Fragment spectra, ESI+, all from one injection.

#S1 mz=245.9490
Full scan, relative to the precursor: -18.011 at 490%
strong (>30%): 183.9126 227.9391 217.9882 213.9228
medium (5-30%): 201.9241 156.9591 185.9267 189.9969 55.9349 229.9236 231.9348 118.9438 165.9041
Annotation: Reads as inorganic or metal-containing ion. Confidence 0.80. RT = 137 s CE 32.

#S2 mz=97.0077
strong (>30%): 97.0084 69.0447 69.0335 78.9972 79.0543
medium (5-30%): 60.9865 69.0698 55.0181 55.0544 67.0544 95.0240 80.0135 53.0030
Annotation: Precursor loses H2O to 78.9972. The spectrum may be mixed. RT = 137 s CE 32.

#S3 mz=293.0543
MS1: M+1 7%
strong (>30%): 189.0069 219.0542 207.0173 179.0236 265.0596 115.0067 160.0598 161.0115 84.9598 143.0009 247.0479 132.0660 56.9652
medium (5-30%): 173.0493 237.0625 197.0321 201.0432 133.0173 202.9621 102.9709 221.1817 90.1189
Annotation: Precursor loses CO to 265.0596, CH2O2 to 247.0479, C2H2O3 to 219.0542, C5H8O4 to 161.0115. By mass alone: 132.0660 C5H10NO3+. RT = 138 s CE 32.

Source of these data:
Source: Homo sapiens
MS platform: Thermo Q Exactive HF-X Orbitrap
Preparation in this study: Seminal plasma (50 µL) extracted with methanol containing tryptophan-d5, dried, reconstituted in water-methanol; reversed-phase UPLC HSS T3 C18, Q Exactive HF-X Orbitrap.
Run type: standard
Material: NIST SRM 1950 blood plasma
Sample: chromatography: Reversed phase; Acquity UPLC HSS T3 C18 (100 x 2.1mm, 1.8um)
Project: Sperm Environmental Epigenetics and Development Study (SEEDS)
